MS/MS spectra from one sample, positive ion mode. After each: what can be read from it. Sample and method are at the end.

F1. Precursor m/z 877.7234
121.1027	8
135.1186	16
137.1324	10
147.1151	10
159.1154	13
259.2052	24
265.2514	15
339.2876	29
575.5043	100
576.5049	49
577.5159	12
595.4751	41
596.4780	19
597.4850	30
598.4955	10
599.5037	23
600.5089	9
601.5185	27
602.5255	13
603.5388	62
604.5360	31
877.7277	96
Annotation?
C57H97O6+; most likely C57H96O6 as [M+H]+. No structure assigned. Likely class: Glycerolipids. Estimated probability 0.89. Retention 11.1 min.
Annotated peaks: 137.1324: C10H17+; 147.1151: C11H15+; 159.1154: C12H15+; 259.2052: C18H27O+; 265.2514: C18H33O+; 339.2876: C21H39O3+; 575.5043: C37H67O4+; 577.5159: C37H69O4+; 597.4850: C39H65O4+; 599.5037: C39H67O4+; 601.5185: C39H69O4+; 602.5255: C39H70O4+•; 604.5360: C39H72O4+•; 877.7277: C57H97O6+ (precursor)

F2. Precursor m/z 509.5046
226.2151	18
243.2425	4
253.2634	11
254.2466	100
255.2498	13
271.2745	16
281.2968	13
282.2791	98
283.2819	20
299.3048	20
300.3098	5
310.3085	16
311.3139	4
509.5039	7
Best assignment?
Tentatively N-[2-(tetradecanoylamino)ethyl]hexadecanamide, CCCCCCCCCCCCCCCC(=O)NCCNC(=O)CCCCCCCCCCCCC or a related isomer (C32H64N2O2, [M+H]+). Estimated probability 0.50. Retention 11.1 min.
Ranked candidates for C32H64N2O2 [M+H]+: N-[2-(tetradecanoylamino)ethyl]hexadecanamide, CCCCCCCCCCCCCCCC(=O)NCCNC(=O)CCCCCCCCCCCCC: 0.50; none of these: 0.50
Annotated peaks: 226.2151: C14H28NO+; 243.2425: C14H31N2O+; 253.2634: C16H33N2+; 254.2466: C16H32NO+; 271.2745: C16H35N2O+; 282.2791: C18H36NO+; 299.3048: C18H39N2O+; 310.3085: C20H40NO+; 509.5039: C32H65N2O2+ (precursor)

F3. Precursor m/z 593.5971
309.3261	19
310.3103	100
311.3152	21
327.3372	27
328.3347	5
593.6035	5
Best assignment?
[M+H]+ of C38H76N2O2; probably CCCCCCCCCCCCCCCCCC(=O)NCCNC(=O)CCCCCCCCCCCCCCCCC or a near isomer. Likely class: Fatty Acyls. Estimated probability 0.75. Retention 11.8 min.
Ranked candidates for C38H76N2O2 [M+H]+: CCCCCCCCCCCCCCCCCC(=O)NCCNC(=O)CCCCCCCCCCCCCCCCC: 0.75; none of these: 0.25
Annotated peaks: 309.3261: C20H41N2+; 310.3103: C20H40NO+; 327.3372: C20H43N2O+

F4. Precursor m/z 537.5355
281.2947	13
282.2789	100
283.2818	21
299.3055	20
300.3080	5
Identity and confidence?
Tentatively N-[2-(hexadecanoylamino)ethyl]hexadecanamide, CCCCCCCCCCCCCCCC(=O)NCCNC(=O)CCCCCCCCCCCCCCC or a related isomer (C34H68N2O2, [M+H]+). Likely class: Fatty Acyls. Estimated probability 0.68. Retention 12.0 min.
Ranked candidates for C34H68N2O2 [M+H]+: N-[2-(hexadecanoylamino)ethyl]hexadecanamide, CCCCCCCCCCCCCCCC(=O)NCCNC(=O)CCCCCCCCCCCCCCC: 0.68; none of these: 0.32
Annotated peaks: 281.2947: C18H37N2+; 282.2789: C18H36NO+; 299.3055: C18H39N2O+

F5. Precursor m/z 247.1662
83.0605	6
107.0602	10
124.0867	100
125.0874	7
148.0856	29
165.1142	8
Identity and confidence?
Ion formula probably C12H19N6+. Estimated probability 0.74. Retention 13.2 min.
Annotated peaks: 83.0605: C4H7N2+; 107.0602: C6H7N2+; 124.0867: C6H10N3+; 148.0856: C8H10N3+ (loss of C4H9N3)

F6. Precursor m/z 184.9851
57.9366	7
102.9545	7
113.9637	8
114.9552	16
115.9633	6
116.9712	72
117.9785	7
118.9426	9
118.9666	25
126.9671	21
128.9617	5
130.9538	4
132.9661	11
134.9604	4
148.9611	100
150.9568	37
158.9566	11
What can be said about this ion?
Reads as inorganic or metal-containing ion. Estimated probability 0.80. Retention 13.2 min.

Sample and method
Instrument: maXis
This injection: run type: blank; method: C18 reverse phase UHPLC, maXis Impact HD, ESI positive, LC-MS/MS
Project: GFOP - Food - Italy - Italy plate1
